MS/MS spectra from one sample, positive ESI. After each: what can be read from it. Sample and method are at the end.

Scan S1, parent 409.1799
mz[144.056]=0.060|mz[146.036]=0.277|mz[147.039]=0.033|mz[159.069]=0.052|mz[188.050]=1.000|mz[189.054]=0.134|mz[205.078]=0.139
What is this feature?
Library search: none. No confident formula. It comes off at 0.7 min.

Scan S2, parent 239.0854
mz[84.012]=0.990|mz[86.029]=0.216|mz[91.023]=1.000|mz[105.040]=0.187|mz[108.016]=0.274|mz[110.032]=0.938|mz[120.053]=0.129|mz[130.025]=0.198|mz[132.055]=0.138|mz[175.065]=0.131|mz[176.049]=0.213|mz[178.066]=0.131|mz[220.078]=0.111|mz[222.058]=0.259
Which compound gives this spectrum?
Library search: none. No confident formula. Neutral losses: NH3 to 222.058. It comes off at 1.1 min.

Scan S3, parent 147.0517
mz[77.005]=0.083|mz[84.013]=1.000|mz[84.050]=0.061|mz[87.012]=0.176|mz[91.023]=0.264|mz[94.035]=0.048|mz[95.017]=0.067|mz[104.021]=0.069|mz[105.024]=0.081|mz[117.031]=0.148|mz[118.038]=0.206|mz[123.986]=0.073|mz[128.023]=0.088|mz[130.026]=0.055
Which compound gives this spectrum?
Ion formula probably C3H7N4O3+. This scan alone may not settle the call. It comes off at 1.2 min.

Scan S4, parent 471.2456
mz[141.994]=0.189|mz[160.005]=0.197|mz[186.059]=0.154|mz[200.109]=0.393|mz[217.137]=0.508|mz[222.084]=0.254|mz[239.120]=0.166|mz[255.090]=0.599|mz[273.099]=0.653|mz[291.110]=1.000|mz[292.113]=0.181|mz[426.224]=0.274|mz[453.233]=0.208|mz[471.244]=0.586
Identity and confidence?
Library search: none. No confident formula. Neutral losses: H2O to 453.233, CH3NO to 426.224. It comes off at 1.6 min.

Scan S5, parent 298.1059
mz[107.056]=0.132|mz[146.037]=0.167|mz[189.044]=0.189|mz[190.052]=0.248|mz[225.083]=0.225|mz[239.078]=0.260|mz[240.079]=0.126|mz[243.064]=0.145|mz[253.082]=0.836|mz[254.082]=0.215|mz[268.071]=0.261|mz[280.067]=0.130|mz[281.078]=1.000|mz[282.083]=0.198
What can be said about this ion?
Ion formula probably C15H17NNaO4+. It comes off at 2.2 min.

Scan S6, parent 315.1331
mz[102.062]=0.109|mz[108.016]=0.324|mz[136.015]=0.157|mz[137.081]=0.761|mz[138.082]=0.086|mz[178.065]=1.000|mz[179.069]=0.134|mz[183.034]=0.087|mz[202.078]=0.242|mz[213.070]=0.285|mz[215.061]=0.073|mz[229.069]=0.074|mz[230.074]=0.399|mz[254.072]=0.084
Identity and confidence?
Ion formula probably C15H20N2NaO4+. This scan alone may not settle the call. Confidence 0.68. It comes off at 2.3 min.
Annotated peaks: 178.065: C13H8N+ | 137.081: C5H13O4+ | 136.015: C7H4O3+•

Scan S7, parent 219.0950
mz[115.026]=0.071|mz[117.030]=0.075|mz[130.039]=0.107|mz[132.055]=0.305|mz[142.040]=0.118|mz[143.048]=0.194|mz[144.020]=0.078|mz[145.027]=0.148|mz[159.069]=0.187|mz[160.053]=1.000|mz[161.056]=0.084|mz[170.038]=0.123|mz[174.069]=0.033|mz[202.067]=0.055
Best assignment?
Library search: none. No confident formula. It comes off at 2.6 min.

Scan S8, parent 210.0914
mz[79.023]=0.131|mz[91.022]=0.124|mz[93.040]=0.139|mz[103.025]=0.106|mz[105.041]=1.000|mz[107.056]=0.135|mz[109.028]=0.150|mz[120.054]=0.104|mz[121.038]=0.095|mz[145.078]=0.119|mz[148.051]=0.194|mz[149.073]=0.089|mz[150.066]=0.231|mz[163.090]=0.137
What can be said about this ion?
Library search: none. No confident formula. It comes off at 2.9 min.

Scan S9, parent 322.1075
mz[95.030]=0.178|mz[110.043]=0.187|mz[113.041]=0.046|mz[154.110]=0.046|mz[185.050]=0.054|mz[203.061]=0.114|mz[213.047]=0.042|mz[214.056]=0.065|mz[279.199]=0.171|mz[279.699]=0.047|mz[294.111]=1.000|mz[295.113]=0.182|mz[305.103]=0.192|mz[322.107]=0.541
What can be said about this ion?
Ion formula probably C19H16NO4+. Confidence 0.51. It comes off at 2.9 min.
Annotated peaks: 322.107: C19H16NO4+ (precursor) | 305.103: C19H15NO3+• | 294.111: C18H16NO3+ (loss of CO)

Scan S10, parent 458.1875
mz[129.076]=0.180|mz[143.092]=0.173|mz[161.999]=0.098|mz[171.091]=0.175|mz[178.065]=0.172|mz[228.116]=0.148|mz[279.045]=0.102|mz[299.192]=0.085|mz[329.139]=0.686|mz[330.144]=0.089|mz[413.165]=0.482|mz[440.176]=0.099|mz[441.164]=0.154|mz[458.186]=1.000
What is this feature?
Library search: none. No confident formula. Neutral losses: H2O to 440.176, CH3NO to 413.165. Low-mass fragments fit 143.092 C5H11N4O+. It comes off at 3.0 min.

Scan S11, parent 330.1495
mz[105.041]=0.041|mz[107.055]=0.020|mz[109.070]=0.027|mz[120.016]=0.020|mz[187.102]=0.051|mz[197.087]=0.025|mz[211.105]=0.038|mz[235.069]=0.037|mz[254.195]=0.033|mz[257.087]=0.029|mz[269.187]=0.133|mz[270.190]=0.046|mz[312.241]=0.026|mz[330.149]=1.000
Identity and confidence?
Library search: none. No confident formula. It comes off at 3.3 min.

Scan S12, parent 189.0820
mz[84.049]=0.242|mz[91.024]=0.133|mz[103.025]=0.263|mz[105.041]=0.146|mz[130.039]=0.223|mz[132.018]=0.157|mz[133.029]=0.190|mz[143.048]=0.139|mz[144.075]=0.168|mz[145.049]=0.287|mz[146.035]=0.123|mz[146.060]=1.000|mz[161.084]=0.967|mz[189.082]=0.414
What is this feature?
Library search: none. No confident formula. It comes off at 3.4 min.

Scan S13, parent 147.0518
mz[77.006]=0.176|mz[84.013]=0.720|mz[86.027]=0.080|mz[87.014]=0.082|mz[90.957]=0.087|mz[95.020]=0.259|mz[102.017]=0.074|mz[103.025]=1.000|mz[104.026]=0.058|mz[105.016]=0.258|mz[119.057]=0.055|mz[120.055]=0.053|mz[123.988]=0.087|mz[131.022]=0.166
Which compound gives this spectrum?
Ion formula probably C3H7N4O3+. This scan alone may not settle the call. Some main peaks are unassigned, so the spectrum may be mixed. It comes off at 3.5 min.

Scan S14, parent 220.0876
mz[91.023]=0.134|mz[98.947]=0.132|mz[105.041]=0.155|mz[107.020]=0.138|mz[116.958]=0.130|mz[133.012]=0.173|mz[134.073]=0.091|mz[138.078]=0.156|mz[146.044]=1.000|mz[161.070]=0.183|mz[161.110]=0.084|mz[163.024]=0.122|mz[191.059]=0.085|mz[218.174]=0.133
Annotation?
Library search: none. No confident formula. It comes off at 3.5 min.

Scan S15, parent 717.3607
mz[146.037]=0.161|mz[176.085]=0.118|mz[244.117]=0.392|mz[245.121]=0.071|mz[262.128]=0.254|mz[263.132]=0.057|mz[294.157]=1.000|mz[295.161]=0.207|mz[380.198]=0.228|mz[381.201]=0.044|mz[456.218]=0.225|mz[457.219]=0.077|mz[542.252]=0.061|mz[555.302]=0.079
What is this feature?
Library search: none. Ranked ion formulas (unconfirmed): C37H53N2O12+ (92% of fragment height). It comes off at 3.7 min.

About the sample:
Species: Chlorophyllum brunneum
Acquired on: impact HD
Material: mushroom fruiting body tissue
Setting: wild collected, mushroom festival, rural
Extract: methanol
Title: Mount Pisgah Mushrooms 2019 Samples
